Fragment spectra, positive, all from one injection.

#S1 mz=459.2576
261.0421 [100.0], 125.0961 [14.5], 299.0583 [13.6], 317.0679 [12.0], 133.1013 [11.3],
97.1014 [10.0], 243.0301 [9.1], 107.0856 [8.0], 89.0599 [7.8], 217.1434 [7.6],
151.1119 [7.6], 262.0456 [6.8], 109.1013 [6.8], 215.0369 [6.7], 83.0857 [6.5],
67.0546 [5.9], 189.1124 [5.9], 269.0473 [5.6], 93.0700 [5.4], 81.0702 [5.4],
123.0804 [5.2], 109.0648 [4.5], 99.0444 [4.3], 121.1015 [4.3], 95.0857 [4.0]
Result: Best ion formula, uncertain: C23H39O9+. This scan alone may not settle the call. Much of the strong signal is not assigned to this ion. Retention time: 4.4 min.

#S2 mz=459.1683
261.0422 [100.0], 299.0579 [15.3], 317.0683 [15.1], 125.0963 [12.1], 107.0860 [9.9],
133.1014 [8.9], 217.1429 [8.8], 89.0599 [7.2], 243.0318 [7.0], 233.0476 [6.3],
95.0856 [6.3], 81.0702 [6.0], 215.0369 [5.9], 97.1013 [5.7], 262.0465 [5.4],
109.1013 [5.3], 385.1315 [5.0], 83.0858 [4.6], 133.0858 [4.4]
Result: Formula candidates: C21H31O9S+, score 0.83. The first would be C21H30O9S as [M+H]+. Under C21H31O9S+: assigned ions: 385.1315 C18H25O7S+, 317.0683 C13H17O7S+, 299.0579 C13H15O6S+, 261.0422 C10H13O6S+, 243.0318 C10H11O5S+, 233.0476 C9H13O5S+, 217.1429 C11H21O4+, 215.0369 C9H11O4S+, 133.1014 C10H13+, 133.0858 C6H13O3+, 125.0963 C8H13O+, 109.1013 C8H13+, 107.0860 C8H11+, 97.1013 C7H13+, 95.0856 C7H11+, 89.0599 C4H9O2+, 83.0858 C6H11+, 81.0702 C6H9+. Retention time: 4.4 min.

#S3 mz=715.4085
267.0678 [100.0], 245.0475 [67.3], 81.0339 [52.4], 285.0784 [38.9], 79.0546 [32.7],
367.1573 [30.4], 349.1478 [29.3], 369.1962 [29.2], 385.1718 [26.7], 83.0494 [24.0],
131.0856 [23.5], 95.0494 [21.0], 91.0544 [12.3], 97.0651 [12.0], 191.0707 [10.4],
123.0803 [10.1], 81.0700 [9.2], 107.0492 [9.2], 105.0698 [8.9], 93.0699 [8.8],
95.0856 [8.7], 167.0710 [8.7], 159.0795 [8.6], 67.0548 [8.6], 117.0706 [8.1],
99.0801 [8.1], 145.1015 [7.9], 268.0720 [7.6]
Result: Small ions: 167.0710 C9H11O3+, 145.1015 C11H13+, 131.0856 C10H11+, 123.0803 C8H11O+, 117.0706 C9H9+, 107.0492 C7H7O+, 105.0698 C8H9+, 97.0651 C6H9O+, 95.0856 C7H11+, 95.0494 C6H7O+, 93.0699 C7H9+, 91.0544 C7H7+, 83.0494 C5H7O+, 81.0700 C6H9+, 81.0339 C5H5O+, 79.0546 C6H7+, 67.0548 C5H7+. Retention time: 4.4 min.

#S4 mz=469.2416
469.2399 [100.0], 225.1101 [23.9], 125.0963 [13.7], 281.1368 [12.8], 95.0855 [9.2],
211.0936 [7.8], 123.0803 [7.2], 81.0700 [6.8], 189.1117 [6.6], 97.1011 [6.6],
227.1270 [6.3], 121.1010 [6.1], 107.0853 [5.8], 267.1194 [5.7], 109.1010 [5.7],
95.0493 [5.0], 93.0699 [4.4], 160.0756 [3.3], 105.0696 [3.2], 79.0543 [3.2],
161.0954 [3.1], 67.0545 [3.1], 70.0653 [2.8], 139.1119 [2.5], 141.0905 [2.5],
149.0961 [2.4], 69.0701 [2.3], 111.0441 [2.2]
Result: Small ions: 149.0961 C10H13O+, 139.1119 C9H15O+, 125.0963 C8H13O+, 121.1010 C9H13+, 111.0441 C6H7O2+, 109.1010 C8H13+, 107.0853 C8H11+, 105.0696 C8H9+, 97.1011 C7H13+, 95.0855 C7H11+, 95.0493 C6H7O+, 93.0699 C7H9+, 81.0700 C6H9+, 79.0543 C6H7+, 70.0653 C4H8N+, 69.0701 C5H9+, 67.0545 C5H7+. Retention time: 4.4 min.

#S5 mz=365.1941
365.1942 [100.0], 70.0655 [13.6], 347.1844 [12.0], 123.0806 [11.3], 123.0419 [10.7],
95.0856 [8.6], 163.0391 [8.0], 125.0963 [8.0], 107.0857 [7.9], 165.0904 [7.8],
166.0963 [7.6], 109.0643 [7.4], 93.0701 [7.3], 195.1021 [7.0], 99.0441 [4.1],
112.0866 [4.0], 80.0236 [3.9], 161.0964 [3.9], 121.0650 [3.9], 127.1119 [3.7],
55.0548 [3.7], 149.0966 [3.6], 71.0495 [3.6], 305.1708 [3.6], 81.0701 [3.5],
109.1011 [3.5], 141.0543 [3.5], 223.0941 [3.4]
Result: Losses from the precursor: H2O to 347.1844. Small ions: 149.0966 C10H13O+, 127.1119 C8H15O+, 125.0963 C8H13O+, 123.0806 C8H11O+, 121.0650 C8H9O+, 112.0866 C5H10N3+, 109.1011 C8H13+, 107.0857 C8H11+, 99.0441 C5H7O2+, 95.0856 C7H11+, 93.0701 C7H9+, 81.0701 C6H9+, 71.0495 C4H7O+, 70.0655 C4H8N+, 55.0548 C4H7+. Possible markers: 70.0655 (proline immonium). Retention time: 4.4 min.

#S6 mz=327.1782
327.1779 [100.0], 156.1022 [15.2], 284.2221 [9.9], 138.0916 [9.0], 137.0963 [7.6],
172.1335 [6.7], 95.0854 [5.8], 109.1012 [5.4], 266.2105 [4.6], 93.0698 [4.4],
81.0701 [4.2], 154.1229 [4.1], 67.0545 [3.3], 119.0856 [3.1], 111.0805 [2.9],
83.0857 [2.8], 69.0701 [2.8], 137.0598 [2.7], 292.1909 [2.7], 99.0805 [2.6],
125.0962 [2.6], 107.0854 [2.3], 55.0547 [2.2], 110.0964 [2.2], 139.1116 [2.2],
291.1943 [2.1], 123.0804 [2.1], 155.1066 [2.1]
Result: Small ions: 172.1335 C9H18NO2+, 156.1022 C8H14NO2+, 155.1066 C9H15O2+, 154.1229 C9H16NO+, 139.1116 C9H15O+, 138.0916 C8H12NO+, 137.0963 C9H13O+, 125.0962 C8H13O+, 123.0804 C8H11O+, 119.0856 C9H11+, 111.0805 C7H11O+, 110.0964 C7H12N+, 109.1012 C8H13+, 107.0854 C8H11+, 99.0805 C6H11O+, 95.0854 C7H11+, 93.0698 C7H9+, 83.0857 C6H11+, 81.0701 C6H9+, 69.0701 C5H9+, 67.0545 C5H7+, 55.0547 C4H7+. Retention time: 4.4 min.

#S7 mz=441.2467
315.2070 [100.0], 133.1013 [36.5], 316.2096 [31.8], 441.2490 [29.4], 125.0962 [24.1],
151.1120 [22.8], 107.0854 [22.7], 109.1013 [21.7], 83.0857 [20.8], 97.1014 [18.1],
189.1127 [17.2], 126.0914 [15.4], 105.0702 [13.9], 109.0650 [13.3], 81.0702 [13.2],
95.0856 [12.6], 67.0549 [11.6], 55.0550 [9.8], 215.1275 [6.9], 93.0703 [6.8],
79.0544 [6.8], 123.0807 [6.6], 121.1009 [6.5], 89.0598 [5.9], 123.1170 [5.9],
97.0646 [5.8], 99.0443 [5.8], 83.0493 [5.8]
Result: Small ions: 151.1120 C10H15O+, 133.1013 C10H13+, 126.0914 C7H12NO+, 125.0962 C8H13O+, 123.1170 C9H15+, 123.0807 C8H11O+, 121.1009 C9H13+, 109.1013 C8H13+, 109.0650 C7H9O+, 107.0854 C8H11+, 105.0702 C8H9+, 99.0443 C5H7O2+, 97.1014 C7H13+, 97.0646 C6H9O+, 95.0856 C7H11+, 93.0703 C7H9+, 89.0598 C4H9O2+, 83.0857 C6H11+, 83.0493 C5H7O+, 81.0702 C6H9+, 79.0544 C6H7+, 67.0549 C5H7+, 55.0550 C4H7+. Retention time: 4.4 min.

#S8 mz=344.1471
344.1489 [100.0] [C17H23NNaO5+ (precursor)], 261.1100 [58.5] [C13H18NaO4+ (loss of C4H5NO)], 81.0702 [16.7] [C6H9+], 313.1081 [15.6], 155.1264 [14.7],
154.1224 [13.7] [C9H16NO+], 95.0858 [9.1] [C7H11+], 93.0701 [9.0] [C7H9+], 109.1013 [7.3] [C8H13+], 107.0858 [7.0] [C8H11+],
67.0548 [6.9] [C5H7+], 131.0861 [6.5] [C10H11+], 55.0548 [6.2] [C4H7+], 222.1097 [6.1] [C10H17NNaO3+], 191.0700 [6.0] [C11H11O3+],
133.1012 [5.8] [C10H13+], 181.0502 [5.4] [C9H9O4+], 69.0700 [5.2] [C5H9+], 158.1548 [5.0] [C9H20NO+], 135.1166 [4.9] [C10H15+],
125.0964 [4.8] [C8H13O+], 137.0596 [4.8] [C8H9O2+], 97.1017 [4.6] [C7H13+], 145.1009 [4.3] [C11H13+], 153.0913 [3.9] [C9H13O2+],
119.0856 [3.8] [C9H11+], 79.0546 [3.8] [C6H7+], 97.0652 [3.7] [C6H9O+]
Result: Best ion formula, uncertain: C17H23NNaO5+. Retention time: 4.5 min.

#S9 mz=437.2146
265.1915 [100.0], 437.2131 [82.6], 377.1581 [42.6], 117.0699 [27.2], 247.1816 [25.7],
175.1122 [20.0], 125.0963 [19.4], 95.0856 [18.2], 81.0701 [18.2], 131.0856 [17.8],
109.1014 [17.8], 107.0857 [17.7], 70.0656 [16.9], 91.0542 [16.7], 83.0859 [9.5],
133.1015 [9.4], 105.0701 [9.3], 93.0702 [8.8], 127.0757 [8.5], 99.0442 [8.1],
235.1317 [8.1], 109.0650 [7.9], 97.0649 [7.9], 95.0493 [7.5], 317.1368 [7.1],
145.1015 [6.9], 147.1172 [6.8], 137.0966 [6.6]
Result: Small ions: 147.1172 C11H15+, 145.1015 C11H13+, 137.0966 C9H13O+, 133.1015 C10H13+, 131.0856 C10H11+, 127.0757 C7H11O2+, 125.0963 C8H13O+, 117.0699 C9H9+, 109.1014 C8H13+, 109.0650 C7H9O+, 107.0857 C8H11+, 105.0701 C8H9+, 99.0442 C5H7O2+, 97.0649 C6H9O+, 95.0856 C7H11+, 95.0493 C6H7O+, 93.0702 C7H9+, 91.0542 C7H7+, 83.0859 C6H11+, 81.0701 C6H9+, 70.0656 C4H8N+. Possible markers: 91.0542 (benzyl or tropylium), 70.0656 (proline immonium). Retention time: 4.5 min.

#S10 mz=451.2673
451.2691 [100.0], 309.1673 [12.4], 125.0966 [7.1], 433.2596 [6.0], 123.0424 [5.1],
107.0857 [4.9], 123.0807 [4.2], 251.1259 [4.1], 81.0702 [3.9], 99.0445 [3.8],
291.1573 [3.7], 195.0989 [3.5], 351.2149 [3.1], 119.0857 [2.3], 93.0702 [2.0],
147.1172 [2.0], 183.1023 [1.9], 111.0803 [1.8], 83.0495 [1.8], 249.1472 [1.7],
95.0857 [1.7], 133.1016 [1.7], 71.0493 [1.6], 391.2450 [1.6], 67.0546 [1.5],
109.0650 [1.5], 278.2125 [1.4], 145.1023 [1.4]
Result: Small ions: 147.1172 C11H15+, 133.1016 C10H13+, 125.0966 C8H13O+, 123.0807 C8H11O+, 119.0857 C9H11+, 109.0650 C7H9O+, 107.0857 C8H11+, 99.0445 C5H7O2+, 95.0857 C7H11+, 93.0702 C7H9+, 83.0495 C5H7O+, 81.0702 C6H9+, 71.0493 C4H7O+, 67.0546 C5H7+. Retention time: 4.5 min.

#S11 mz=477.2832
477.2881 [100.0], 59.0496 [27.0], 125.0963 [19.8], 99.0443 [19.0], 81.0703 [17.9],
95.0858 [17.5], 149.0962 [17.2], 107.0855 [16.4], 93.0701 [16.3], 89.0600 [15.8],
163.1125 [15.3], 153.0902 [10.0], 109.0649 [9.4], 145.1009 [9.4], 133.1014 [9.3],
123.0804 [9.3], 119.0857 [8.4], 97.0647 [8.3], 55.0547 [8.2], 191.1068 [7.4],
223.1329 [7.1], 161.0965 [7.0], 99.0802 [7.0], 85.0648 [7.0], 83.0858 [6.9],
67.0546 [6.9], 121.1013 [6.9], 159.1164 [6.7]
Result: Small ions: 163.1125 C11H15O+, 159.1164 C12H15+, 149.0962 C10H13O+, 145.1009 C11H13+, 133.1014 C10H13+, 125.0963 C8H13O+, 123.0804 C8H11O+, 121.1013 C9H13+, 119.0857 C9H11+, 109.0649 C7H9O+, 107.0855 C8H11+, 99.0443 C5H7O2+, 97.0647 C6H9O+, 95.0858 C7H11+, 93.0701 C7H9+, 89.0600 C4H9O2+, 85.0648 C5H9O+, 83.0858 C6H11+, 81.0703 C6H9+, 67.0546 C5H7+, 59.0496 C3H7O+, 55.0547 C4H7+. Possible markers: 89.0600 (polyethylene glycol unit). Retention time: 4.5 min.

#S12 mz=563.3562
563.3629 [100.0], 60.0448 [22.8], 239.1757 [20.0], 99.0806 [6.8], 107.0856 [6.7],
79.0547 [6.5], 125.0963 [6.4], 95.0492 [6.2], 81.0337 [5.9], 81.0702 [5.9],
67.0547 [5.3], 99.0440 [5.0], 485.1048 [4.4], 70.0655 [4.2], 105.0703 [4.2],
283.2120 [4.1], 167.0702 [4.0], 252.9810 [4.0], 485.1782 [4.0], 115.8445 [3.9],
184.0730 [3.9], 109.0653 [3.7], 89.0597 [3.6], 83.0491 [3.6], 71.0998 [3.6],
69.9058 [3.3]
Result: Small ions: 125.0963 C8H13O+, 109.0653 C7H9O+, 107.0856 C8H11+, 105.0703 C8H9+, 99.0806 C6H11O+, 99.0440 C5H7O2+, 95.0492 C6H7O+, 89.0597 C4H9O2+, 83.0491 C5H7O+, 81.0702 C6H9+, 81.0337 C5H5O+, 79.0547 C6H7+, 70.0655 C4H8N+, 67.0547 C5H7+, 60.0448 C2H6NO+. Possible markers: 89.0597 (polyethylene glycol unit), 70.0655 (proline immonium). Retention time: 4.5 min.

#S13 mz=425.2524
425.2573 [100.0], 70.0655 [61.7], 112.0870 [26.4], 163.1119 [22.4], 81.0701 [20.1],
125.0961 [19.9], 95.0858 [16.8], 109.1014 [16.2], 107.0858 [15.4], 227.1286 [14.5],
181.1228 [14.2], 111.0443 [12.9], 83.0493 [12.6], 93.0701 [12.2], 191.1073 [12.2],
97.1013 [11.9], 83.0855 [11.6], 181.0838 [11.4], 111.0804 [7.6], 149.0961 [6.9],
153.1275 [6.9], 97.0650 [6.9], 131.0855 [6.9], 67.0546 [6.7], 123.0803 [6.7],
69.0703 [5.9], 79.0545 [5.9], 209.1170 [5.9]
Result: Small ions: 163.1119 C11H15O+, 153.1275 C10H17O+, 149.0961 C10H13O+, 131.0855 C10H11+, 125.0961 C8H13O+, 123.0803 C8H11O+, 112.0870 C5H10N3+, 111.0804 C7H11O+, 111.0443 C6H7O2+, 109.1014 C8H13+, 107.0858 C8H11+, 97.1013 C7H13+, 97.0650 C6H9O+, 95.0858 C7H11+, 93.0701 C7H9+, 83.0855 C6H11+, 83.0493 C5H7O+, 81.0701 C6H9+, 79.0545 C6H7+, 70.0655 C4H8N+, 69.0703 C5H9+, 67.0546 C5H7+. Possible markers: 70.0655 (proline immonium). Retention time: 4.5 min.

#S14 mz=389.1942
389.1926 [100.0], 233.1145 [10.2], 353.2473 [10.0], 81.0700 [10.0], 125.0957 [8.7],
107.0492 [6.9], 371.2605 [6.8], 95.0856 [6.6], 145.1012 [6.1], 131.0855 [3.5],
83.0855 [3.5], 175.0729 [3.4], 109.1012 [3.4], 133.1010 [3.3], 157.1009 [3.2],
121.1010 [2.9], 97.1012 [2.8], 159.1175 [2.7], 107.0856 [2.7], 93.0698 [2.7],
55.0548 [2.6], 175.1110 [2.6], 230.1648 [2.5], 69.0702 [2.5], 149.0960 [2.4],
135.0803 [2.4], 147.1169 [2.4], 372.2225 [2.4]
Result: Small ions: 159.1175 C12H15+, 157.1009 C12H13+, 149.0960 C10H13O+, 147.1169 C11H15+, 145.1012 C11H13+, 133.1010 C10H13+, 131.0855 C10H11+, 121.1010 C9H13+, 109.1012 C8H13+, 107.0856 C8H11+, 107.0492 C7H7O+, 97.1012 C7H13+, 95.0856 C7H11+, 93.0698 C7H9+, 83.0855 C6H11+, 81.0700 C6H9+, 69.0702 C5H9+, 55.0548 C4H7+. Retention time: 4.5 min.

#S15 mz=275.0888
275.0891 [100.0] [C13H16NaO5+ (precursor)], 119.0855 [19.2] [C9H11+], 105.0700 [18.8] [C8H9+], 95.0855 [17.9] [C7H11+], 159.1166 [17.7],
145.1015 [17.3] [C11H13+], 189.1274 [16.7], 133.1016 [16.3] [C10H13+], 147.1171 [16.0] [C11H15+], 93.0702 [15.4] [C7H9+],
81.0700 [15.4] [C6H9+], 107.0855 [14.6] [C8H11+], 131.0859 [14.1] [C10H11+], 257.1899 [13.8], 150.0914 [12.4],
257.1544 [11.8], 109.1013 [11.3] [C8H13+], 121.1015 [10.9] [C9H13+], 149.0964 [10.9] [C10H13O+], 117.0701 [10.1] [C9H9+],
177.1280 [9.9], 161.0961 [9.8] [C11H13O+], 135.0806 [9.7] [C9H11O+], 109.0648 [9.6] [C7H9O+], 147.0809 [9.4] [C10H11O+],
173.1325 [9.3], 69.0703 [9.3] [C5H9+], 163.1119 [9.0] [C11H15O+]
Result: Likely formula C13H16O5 ([M+Na]+, ion C13H16NaO5+). Retention time: 4.5 min.

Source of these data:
Organism: Homo sapiens
MS platform: Q Exactive
Study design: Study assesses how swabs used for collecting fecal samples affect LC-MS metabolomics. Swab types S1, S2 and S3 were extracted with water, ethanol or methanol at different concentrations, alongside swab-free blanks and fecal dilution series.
Preparation in this study: Swabs extracted with 100% water, 50% or 90% ethanol, or 50% or 90% methanol; C18 reversed-phase UHPLC, Q Exactive, positive mode LC-MS/MS.
Sample metadata: extract: 50% ethanol; material: feces; method: C18 RP-UHPLC Q Exactive positive; swab type: S3
Project: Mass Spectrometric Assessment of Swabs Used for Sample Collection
